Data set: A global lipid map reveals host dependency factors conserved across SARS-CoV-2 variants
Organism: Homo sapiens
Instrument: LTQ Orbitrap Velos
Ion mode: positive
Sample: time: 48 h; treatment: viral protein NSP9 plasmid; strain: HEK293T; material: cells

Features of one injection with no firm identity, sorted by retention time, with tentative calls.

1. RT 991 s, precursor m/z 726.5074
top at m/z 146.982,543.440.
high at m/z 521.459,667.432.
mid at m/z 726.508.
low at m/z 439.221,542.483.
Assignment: C38H74NNaO8P+; most likely C38H74NO8P as [M+Na]+. No structure assigned.
Annotated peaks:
  726.508 C38H74NNaO8P+ (precursor)
  667.432 C35H65NaO8P+ (C3H9N lost)
  543.440 C33H60NaO4+
  521.459 C33H61O4+
  146.982 C2H5NaO4P+

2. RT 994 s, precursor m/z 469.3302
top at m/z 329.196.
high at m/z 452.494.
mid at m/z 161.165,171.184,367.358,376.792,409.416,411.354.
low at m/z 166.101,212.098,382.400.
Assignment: Best ion formula, uncertain: C28H46NaO4+. This scan alone may not settle the call. Much of the strong signal is not assigned to this ion.

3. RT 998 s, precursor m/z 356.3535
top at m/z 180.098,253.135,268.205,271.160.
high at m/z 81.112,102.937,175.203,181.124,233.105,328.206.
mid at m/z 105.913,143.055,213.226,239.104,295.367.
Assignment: Best ion formula, uncertain: C22H46NO2+. Much of the strong signal is not assigned to this ion.

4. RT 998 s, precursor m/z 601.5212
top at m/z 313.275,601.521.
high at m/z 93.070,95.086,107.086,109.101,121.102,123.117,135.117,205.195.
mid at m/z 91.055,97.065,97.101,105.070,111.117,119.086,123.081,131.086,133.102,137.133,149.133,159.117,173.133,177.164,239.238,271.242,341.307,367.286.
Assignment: Best ion formula, uncertain: C39H69O4+.
Annotated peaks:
  601.521 C39H69O4+ (precursor)
  367.286 C22H39O4+
  341.307 C21H41O3+
  313.275 C19H37O3+
  239.238 C16H31O+
  205.195 C15H25+
  177.164 C13H21+
  173.133 C13H17+
  159.117 C12H15+
  149.133 C11H17+
  137.133 C10H17+
  135.117 C10H15+
  133.102 C10H13+
  131.086 C10H11+
  123.117 C9H15+
  123.081 C8H11O+
  121.102 C9H13+
  119.086 C9H11+
  111.117 C8H15+
  109.101 C8H13+
  107.086 C8H11+
  105.070 C8H9+
  97.101 C7H13+
  97.065 C6H9O+
  95.086 C7H11+
  93.070 C7H9+
  91.055 C7H7+

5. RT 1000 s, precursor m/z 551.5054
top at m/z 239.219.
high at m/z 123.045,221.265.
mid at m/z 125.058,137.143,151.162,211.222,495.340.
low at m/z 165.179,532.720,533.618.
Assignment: The ion is C35H67O4+. This scan alone may not settle the call.

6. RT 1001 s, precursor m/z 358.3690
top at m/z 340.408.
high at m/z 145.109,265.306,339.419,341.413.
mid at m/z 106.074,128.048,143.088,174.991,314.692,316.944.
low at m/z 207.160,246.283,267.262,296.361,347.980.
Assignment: The ion is C22H48NO2+. This scan alone may not settle the call. Much of the strong signal is not assigned to this ion.

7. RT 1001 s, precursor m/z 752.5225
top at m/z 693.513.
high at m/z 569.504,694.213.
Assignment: A weak lead: PC 32:2, C40H76NO8P, [M+Na]+.
Annotated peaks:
  693.513 C40H72NO6P+•

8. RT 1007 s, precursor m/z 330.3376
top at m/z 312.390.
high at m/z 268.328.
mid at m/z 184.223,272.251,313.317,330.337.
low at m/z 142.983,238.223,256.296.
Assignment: Best ion formula, uncertain: C20H44NO2+. Much of the strong signal is not assigned to this ion.

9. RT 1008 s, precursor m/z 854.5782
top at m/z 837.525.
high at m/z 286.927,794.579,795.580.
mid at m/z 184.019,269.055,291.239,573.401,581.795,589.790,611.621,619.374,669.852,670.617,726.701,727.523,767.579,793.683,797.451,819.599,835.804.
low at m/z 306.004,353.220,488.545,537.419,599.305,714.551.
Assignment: Best ion formula, uncertain: C43H85NO13P+. This scan alone may not settle the call. Much of the strong signal is not assigned to this ion.

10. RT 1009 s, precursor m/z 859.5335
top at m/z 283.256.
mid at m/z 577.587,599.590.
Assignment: C43H81NaO13P+; most likely C43H81O13P as [M+Na]+. No structure assigned. This scan alone may not settle the call.

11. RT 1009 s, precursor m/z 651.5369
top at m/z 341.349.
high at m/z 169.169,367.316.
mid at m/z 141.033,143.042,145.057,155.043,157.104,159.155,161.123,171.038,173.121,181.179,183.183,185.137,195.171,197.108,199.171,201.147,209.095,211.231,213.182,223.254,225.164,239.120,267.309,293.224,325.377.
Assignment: Best ion formula, uncertain: C43H71O4+. Much of the strong signal is not assigned to this ion.

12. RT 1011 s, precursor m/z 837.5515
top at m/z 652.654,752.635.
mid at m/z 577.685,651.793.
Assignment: Best ion formula, uncertain: C43H82O13P+. This ion alone may not settle the call. Much of the strong signal is not assigned to this ion.

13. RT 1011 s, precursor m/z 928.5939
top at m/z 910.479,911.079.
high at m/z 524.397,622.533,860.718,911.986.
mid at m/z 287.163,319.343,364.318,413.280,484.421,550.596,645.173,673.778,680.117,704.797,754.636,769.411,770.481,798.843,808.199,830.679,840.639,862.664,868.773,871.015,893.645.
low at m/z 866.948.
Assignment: Best ion formula, uncertain: C49H87NO13P+.

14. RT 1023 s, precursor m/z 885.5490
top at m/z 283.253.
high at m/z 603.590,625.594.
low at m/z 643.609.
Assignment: Best ion formula, uncertain: C45H83NaO13P+. This scan alone may not settle the call.
Annotated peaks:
  625.594 C43H77O2+
  603.590 C44H75+

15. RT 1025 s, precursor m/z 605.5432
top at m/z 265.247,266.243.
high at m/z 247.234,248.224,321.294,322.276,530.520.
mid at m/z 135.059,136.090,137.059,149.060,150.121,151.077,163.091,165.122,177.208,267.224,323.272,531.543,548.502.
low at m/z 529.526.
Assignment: Best ion formula, uncertain: C39H71O4+. What was isolated is the M+2 isotope of that ion.

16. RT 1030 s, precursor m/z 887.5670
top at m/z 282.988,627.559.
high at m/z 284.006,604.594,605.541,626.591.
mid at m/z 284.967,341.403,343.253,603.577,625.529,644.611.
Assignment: Probably PI 38:4, C47H83O13P, as [M+H]+. This scan alone may not settle the call.
Annotated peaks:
  627.559 C38H75O6+

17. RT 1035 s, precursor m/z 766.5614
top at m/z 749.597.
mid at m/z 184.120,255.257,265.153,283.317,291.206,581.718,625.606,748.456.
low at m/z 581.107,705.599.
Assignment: Best ion formula, uncertain: C40H81NO10P+. Much of the strong signal is not assigned to this ion.

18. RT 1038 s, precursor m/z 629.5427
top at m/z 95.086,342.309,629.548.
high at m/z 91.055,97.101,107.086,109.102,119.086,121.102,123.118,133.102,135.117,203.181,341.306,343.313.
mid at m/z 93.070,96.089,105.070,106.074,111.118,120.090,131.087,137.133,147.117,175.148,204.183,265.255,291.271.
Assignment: Low-mass fragments fit 137.133 C10H17+, 135.117 C10H15+, 133.102 C10H13+, 123.118 C9H15+, 121.102 C9H13+, 119.086 C9H11+, 109.102 C8H13+, 107.086 C8H11+, 105.070 C8H9+, 97.101 C7H13+, 95.086 C7H11+, 93.070 C7H9+, 91.055 C7H7+. Commonly read as 91.055 (benzyl or tropylium), though other structures fit.

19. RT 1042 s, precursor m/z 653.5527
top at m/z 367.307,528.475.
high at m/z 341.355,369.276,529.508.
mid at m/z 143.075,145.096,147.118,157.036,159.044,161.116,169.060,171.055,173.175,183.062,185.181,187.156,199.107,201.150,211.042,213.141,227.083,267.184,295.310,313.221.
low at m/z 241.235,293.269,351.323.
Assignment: The ion is C43H73O4+. This scan alone may not settle the call. Much of the strong signal is not assigned to this ion.
